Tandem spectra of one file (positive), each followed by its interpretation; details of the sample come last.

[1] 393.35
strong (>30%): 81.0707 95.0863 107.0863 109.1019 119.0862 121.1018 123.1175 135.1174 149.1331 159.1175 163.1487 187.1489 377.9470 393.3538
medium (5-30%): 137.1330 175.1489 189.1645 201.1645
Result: By mass alone: 163.1487 C12H19+, 137.1330 C10H17+, 119.0862 C9H11+, 109.1019 C8H13+, 107.0863 C8H11+, 95.0863 C7H11+, 81.0707 C6H9+. Formula: undetermined. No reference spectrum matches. Retention time: 420 s.

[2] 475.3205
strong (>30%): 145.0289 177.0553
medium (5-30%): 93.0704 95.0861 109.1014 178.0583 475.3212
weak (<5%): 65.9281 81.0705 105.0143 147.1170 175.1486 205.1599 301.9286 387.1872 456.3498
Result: By mass alone: 109.1014 C8H13+, 95.0861 C7H11+, 93.0704 C7H9+. Formula: undetermined. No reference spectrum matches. Retention time: 421 s.

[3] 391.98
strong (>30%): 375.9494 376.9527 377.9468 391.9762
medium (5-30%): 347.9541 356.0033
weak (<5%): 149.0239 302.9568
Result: Likely inorganic or metal-containing ion. (p = 0.80). Retention time: 417 s.

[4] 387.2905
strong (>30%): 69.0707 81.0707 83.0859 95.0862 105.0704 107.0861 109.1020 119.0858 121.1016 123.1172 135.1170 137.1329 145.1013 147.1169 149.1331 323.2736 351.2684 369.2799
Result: By mass alone: 137.1329 C10H17+, 119.0858 C9H11+, 109.1020 C8H13+, 107.0861 C8H11+, 105.0704 C8H9+, 95.0862 C7H11+, 83.0859 C6H11+, 81.0707 C6H9+, 69.0707 C5H9+. Formula: undetermined. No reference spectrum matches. Retention time: 412 s.

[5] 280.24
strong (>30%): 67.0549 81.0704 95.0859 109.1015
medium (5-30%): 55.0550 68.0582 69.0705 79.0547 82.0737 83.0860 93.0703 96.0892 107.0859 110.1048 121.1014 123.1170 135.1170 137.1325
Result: By mass alone: 137.1325 C10H17+, 109.1015 C8H13+, 107.0859 C8H11+, 95.0859 C7H11+, 93.0703 C7H9+, 83.0860 C6H11+, 81.0704 C6H9+, 79.0547 C6H7+, 69.0705 C5H9+, 67.0549 C5H7+, 55.0550 C4H7+. Formula: undetermined. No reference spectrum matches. Retention time: 414 s.

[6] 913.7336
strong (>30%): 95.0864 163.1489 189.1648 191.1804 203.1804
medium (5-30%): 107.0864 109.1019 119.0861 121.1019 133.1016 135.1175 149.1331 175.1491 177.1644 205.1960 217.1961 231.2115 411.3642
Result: By mass alone: 163.1489 C12H19+, 119.0861 C9H11+, 109.1019 C8H13+, 107.0864 C8H11+, 95.0864 C7H11+. Formula: undetermined. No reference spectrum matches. Retention time: 421 s.

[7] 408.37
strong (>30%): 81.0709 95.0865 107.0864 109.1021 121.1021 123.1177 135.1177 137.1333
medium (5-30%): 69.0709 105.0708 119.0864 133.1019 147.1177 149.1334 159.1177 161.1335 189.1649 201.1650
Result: Composition C30H47+; not identified further. The selected precursor is its M+1 isotope peak. (p = 0.93). Retention time: 417 s.

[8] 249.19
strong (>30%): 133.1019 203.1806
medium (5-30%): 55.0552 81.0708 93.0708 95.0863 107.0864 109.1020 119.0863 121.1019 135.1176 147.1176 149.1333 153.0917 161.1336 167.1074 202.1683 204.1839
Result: Formula: undetermined. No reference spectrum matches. Retention time: 421 s.

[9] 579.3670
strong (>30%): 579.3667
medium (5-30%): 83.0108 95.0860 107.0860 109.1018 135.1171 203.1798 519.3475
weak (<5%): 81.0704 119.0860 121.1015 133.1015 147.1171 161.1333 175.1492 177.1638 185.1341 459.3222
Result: By mass alone: 119.0860 C9H11+, 109.1018 C8H13+, 107.0860 C8H11+, 95.0860 C7H11+, 81.0704 C6H9+. Formula: undetermined. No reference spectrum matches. Retention time: 416 s.

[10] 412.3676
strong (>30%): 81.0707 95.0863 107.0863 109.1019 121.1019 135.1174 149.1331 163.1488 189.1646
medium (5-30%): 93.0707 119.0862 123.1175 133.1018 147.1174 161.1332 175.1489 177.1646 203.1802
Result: Ion C29H47O+, likely [M+H]+ of C29H46O; structure open. The selected precursor is its M+1 isotope peak. (p = 0.79). Retention time: 420 s.

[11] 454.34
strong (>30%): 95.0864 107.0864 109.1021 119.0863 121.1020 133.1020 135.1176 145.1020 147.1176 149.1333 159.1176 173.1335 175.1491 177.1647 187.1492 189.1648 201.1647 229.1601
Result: [M+H]+ of C30H44O3; a weak lead is CC(C)=C1CCC2(C)C1CCC1(C)C2C(=O)C=C2C3CC(C)(C(=O)O)CCC3(C)CCC21C or something close to it. The selected precursor is its M+1 isotope peak. (p = 0.50). Retention time: 420 s.

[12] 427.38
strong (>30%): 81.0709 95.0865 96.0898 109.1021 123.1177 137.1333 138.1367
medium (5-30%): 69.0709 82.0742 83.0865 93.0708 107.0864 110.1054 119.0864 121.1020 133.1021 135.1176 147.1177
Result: By mass alone: 137.1333 C10H17+, 119.0864 C9H11+, 109.1021 C8H13+, 107.0864 C8H11+, 95.0865 C7H11+, 93.0708 C7H9+, 83.0865 C6H11+, 81.0709 C6H9+. Formula: undetermined. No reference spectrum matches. Retention time: 417 s.

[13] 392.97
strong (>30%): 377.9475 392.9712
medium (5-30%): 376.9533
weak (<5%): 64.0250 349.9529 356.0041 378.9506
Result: Likely inorganic or metal-containing ion. (p = 0.80). Retention time: 416 s.

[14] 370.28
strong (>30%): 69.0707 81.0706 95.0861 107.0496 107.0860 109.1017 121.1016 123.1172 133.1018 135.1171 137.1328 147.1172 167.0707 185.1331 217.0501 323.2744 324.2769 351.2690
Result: By mass alone: 137.1328 C10H17+, 109.1017 C8H13+, 107.0860 C8H11+, 107.0496 C7H7O+, 95.0861 C7H11+, 81.0706 C6H9+, 69.0707 C5H9+. Formula: undetermined. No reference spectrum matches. Retention time: 413 s.

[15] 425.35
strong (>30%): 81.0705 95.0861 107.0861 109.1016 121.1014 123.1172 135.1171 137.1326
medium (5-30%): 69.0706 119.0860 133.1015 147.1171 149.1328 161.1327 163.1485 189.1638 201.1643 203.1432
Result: By mass alone: 163.1485 C12H19+, 137.1326 C10H17+, 119.0860 C9H11+, 109.1016 C8H13+, 107.0861 C8H11+, 95.0861 C7H11+, 81.0705 C6H9+, 69.0706 C5H9+. Formula: undetermined. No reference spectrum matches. Retention time: 418 s.

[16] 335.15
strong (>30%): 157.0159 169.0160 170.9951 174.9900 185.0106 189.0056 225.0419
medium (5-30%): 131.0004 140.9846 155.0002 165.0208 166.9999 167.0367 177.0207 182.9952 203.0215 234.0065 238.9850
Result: Probably not a sample metabolite as such: nickel adduct ion, NiC16H27N3O+. (p = 0.84). Retention time: 414 s.

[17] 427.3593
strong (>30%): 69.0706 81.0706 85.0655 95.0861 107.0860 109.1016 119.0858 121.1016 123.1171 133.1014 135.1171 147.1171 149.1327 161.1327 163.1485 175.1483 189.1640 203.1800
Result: By mass alone: 163.1485 C12H19+, 119.0858 C9H11+, 109.1016 C8H13+, 107.0860 C8H11+, 95.0861 C7H11+, 85.0655 C5H9O+, 81.0706 C6H9+, 69.0706 C5H9+. Formula: undetermined. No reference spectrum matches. Retention time: 423 s.

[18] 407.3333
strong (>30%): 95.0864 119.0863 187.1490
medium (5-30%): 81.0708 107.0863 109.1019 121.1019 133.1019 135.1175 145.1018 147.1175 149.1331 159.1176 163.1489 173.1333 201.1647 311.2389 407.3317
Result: By mass alone: 173.1333 C13H17+, 163.1489 C12H19+, 119.0863 C9H11+, 109.1019 C8H13+, 107.0863 C8H11+, 95.0864 C7H11+, 81.0708 C6H9+. Formula: undetermined. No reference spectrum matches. Retention time: 421 s.

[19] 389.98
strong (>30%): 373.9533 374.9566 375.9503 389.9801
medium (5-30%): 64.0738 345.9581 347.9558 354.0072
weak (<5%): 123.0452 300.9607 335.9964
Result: Likely inorganic or metal-containing ion. (p = 0.80). Retention time: 417 s.

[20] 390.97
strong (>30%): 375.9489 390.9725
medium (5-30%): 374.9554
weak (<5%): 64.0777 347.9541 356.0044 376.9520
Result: Likely inorganic or metal-containing ion. (p = 0.80). Retention time: 416 s.

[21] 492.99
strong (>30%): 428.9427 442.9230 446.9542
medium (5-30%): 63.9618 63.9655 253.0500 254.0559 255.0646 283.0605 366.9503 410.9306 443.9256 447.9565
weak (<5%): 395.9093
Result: Likely inorganic or metal-containing ion. (p = 0.80). Retention time: 413 s.

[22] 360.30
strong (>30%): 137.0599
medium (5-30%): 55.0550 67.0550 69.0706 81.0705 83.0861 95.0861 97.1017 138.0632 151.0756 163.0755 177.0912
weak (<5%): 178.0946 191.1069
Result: By mass alone: 97.1017 C7H13+, 95.0861 C7H11+, 83.0861 C6H11+, 81.0705 C6H9+, 69.0706 C5H9+, 67.0550 C5H7+, 55.0550 C4H7+. Formula: undetermined. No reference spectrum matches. Retention time: 423 s.

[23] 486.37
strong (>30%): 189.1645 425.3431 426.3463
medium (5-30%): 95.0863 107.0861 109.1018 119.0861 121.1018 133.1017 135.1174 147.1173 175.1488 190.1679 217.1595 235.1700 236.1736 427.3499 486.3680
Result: By mass alone: 119.0861 C9H11+, 109.1018 C8H13+, 107.0861 C8H11+, 95.0863 C7H11+. Formula: undetermined. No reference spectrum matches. Retention time: 419 s.

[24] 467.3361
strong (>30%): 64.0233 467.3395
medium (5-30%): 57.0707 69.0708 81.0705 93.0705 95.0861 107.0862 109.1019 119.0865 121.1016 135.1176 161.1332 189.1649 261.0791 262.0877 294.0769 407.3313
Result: By mass alone: 119.0865 C9H11+, 109.1019 C8H13+, 107.0862 C8H11+, 95.0861 C7H11+, 93.0705 C7H9+, 81.0705 C6H9+, 69.0708 C5H9+, 57.0707 C4H9+. Formula: undetermined. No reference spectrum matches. Retention time: 418 s.

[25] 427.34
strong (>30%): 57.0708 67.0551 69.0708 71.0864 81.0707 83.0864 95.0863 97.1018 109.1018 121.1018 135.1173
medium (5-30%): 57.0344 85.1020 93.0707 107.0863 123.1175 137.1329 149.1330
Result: By mass alone: 137.1329 C10H17+, 109.1018 C8H13+, 107.0863 C8H11+, 97.1018 C7H13+, 95.0863 C7H11+, 93.0707 C7H9+, 85.1020 C6H13+, 83.0864 C6H11+, 81.0707 C6H9+, 71.0864 C5H11+, 69.0708 C5H9+, 67.0551 C5H7+, 57.0708 C4H9+. Formula: undetermined. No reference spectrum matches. Retention time: 419 s.

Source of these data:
Sample origin: Euphorbiaceae
MS platform: Q-Exactive Plus
Study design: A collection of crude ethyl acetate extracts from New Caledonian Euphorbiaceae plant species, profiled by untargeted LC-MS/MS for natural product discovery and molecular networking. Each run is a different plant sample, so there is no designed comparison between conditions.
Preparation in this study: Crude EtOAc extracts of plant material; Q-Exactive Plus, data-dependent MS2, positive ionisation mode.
Sample metadata: setting: New Caledonia; method: Q-Exactive Plus, ddMS2, positive mode; material: plant crude extract; extract: ethyl acetate
Study: New Caledonian Euphorbiaceae part1
Repository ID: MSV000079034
